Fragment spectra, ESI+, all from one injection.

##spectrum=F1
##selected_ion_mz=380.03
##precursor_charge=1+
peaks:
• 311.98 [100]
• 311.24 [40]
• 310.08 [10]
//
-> Reads as inorganic or metal-containing ion. A better scan would help confirm this. Estimated probability 0.78. Eluted at 11.5 min. CE 35.

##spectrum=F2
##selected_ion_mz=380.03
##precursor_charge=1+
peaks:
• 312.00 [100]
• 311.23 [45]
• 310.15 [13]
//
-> Reads as inorganic or metal-containing ion. A better scan would help confirm this. Estimated probability 0.78. Eluted at 11.6 min. CE 35.

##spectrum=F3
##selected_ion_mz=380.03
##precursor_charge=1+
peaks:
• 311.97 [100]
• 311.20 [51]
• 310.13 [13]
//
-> Reads as inorganic or metal-containing ion. A better scan would help confirm this. Estimated probability 0.78. Eluted at 11.6 min. CE 35.

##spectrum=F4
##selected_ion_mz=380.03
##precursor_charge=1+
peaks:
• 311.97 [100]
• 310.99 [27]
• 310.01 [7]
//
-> Reads as inorganic or metal-containing ion. A better scan would help confirm this. Estimated probability 0.78. Eluted at 11.6 min. CE 35.

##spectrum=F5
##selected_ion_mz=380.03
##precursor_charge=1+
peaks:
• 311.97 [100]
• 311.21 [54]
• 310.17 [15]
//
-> Reads as inorganic or metal-containing ion. A better scan would help confirm this. Estimated probability 0.78. Eluted at 11.6 min. CE 35.

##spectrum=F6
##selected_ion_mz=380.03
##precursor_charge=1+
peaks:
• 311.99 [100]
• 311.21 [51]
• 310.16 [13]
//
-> Reads as inorganic or metal-containing ion. A better scan would help confirm this. Estimated probability 0.78. Eluted at 11.7 min. CE 35.

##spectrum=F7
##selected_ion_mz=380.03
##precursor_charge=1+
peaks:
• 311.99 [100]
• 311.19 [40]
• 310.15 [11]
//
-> Reads as inorganic or metal-containing ion. A better scan would help confirm this. Estimated probability 0.78. Eluted at 11.7 min. CE 35.

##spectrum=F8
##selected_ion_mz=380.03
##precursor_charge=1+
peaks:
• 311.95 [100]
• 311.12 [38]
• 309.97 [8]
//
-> Reads as inorganic or metal-containing ion. A better scan would help confirm this. Estimated probability 0.78. Eluted at 11.8 min. CE 35.

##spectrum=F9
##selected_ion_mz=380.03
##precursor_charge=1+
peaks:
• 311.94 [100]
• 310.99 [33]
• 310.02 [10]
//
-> Reads as inorganic or metal-containing ion. A better scan would help confirm this. Estimated probability 0.78. Eluted at 11.8 min. CE 35.

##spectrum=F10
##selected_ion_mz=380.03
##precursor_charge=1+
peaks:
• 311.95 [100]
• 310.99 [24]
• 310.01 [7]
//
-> Reads as inorganic or metal-containing ion. Estimated probability 0.80. Eluted at 11.8 min. CE 35.

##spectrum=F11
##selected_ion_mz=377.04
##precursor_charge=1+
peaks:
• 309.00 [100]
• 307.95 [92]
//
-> Reads as inorganic or metal-containing ion. A better scan would help confirm this. Estimated probability 0.78. Eluted at 11.8 min. CE 35.

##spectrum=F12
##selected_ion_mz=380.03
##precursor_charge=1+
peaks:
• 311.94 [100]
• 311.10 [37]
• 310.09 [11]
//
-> Reads as inorganic or metal-containing ion. A better scan would help confirm this. Estimated probability 0.78. Eluted at 11.9 min. CE 35.

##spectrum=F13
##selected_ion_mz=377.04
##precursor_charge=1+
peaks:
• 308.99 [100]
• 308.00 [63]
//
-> Reads as inorganic or metal-containing ion. A better scan would help confirm this. Estimated probability 0.78. Eluted at 11.9 min. CE 35.

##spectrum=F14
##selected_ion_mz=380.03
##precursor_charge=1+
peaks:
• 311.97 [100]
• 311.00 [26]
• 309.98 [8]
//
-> Reads as inorganic or metal-containing ion. A better scan would help confirm this. Estimated probability 0.78. Eluted at 11.9 min. CE 35.

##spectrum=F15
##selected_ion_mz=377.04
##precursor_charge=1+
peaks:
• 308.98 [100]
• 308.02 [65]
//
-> Reads as inorganic or metal-containing ion. A better scan would help confirm this. Estimated probability 0.78. Eluted at 11.9 min. CE 35.

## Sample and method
Source given for the study: Spinacia oleracea
Acquired on: LTQ-FT (Thermo Fisher Scientific)
Sample: treatment: UV cut film; cultivar: Nihon; organism: Spinacia oleracea; tissue: leaf
Repository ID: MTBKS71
